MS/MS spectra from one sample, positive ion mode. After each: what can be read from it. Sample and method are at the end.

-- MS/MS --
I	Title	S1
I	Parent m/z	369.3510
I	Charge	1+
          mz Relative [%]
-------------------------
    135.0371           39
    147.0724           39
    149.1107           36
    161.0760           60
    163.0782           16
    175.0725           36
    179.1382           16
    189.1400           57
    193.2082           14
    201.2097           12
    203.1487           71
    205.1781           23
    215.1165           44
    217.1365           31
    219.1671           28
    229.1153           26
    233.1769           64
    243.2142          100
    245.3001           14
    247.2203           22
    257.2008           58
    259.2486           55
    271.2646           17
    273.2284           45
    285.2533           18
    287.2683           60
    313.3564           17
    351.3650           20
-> Composition C27H45+; not identified further. This scan alone may not settle the call. Much of the strong signal is not assigned to this ion. It comes off at 4529 s.

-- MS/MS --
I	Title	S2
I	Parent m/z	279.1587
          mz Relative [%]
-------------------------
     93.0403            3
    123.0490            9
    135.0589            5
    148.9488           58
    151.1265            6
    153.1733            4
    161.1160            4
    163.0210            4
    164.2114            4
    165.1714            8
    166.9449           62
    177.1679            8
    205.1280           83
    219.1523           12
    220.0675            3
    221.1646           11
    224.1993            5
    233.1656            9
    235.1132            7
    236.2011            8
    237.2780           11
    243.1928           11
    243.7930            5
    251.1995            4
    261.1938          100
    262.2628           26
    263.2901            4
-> Composition C16H23O4+; not identified further. This scan alone may not settle the call. Much of the strong signal is not assigned to this ion. It comes off at 4530 s.

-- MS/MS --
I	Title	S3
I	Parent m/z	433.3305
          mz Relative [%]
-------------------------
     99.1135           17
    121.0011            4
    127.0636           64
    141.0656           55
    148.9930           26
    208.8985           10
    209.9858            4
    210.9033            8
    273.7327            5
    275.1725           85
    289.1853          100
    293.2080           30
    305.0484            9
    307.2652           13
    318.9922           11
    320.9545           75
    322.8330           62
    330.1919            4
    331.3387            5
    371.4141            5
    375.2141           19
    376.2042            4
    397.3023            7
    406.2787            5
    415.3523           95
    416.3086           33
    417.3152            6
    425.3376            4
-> Ion formula probably C27H45O4+. This scan alone may not settle the call. Much of the strong signal is not assigned to this ion. It comes off at 4533 s.

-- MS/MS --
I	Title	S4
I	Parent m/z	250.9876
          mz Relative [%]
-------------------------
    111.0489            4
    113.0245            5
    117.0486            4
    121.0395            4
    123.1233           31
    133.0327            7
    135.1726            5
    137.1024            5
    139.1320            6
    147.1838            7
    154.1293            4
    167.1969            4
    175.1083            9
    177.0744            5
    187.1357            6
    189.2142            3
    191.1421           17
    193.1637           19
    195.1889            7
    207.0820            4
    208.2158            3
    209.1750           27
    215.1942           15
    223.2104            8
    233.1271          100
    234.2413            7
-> Likely inorganic or metal-containing ion. This scan alone may not settle the call. (p = 0.78). It comes off at 4536 s.

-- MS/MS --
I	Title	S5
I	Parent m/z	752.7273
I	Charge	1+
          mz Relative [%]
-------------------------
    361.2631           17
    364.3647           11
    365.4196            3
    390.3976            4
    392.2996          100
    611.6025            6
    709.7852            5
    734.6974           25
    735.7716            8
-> Composition C51H94NO2+; not identified further. This scan alone may not settle the call. Much of the strong signal is not assigned to this ion. It comes off at 4539 s.

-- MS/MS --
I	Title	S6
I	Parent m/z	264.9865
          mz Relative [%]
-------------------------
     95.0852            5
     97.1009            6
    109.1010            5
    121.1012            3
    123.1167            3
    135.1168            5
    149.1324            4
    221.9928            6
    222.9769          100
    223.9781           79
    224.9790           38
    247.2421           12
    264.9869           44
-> Mass differences fit C2H2O to 222.9769. Formula: undetermined. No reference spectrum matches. It comes off at 4543 s.

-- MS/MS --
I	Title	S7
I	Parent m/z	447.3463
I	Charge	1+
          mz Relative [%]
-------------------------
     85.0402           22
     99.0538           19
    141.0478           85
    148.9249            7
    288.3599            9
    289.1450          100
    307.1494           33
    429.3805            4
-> Ion formula probably C28H47O4+. This scan alone may not settle the call. Much of the strong signal is not assigned to this ion. It comes off at 4546 s.

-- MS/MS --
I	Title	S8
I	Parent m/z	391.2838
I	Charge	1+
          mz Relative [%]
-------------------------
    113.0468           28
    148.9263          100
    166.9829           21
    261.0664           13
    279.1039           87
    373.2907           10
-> Ion formula probably C24H39O4+. This scan alone may not settle the call. Much of the strong signal is not assigned to this ion. It comes off at 4547 s.

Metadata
Source: Homo sapiens
MS platform: LTQ Orbitrap Velos
Treatment: icMERS-CoV infection
Time: 12 hours
Method: lipidomics, positive mode
Material: Calu-3 2B4 cells
Data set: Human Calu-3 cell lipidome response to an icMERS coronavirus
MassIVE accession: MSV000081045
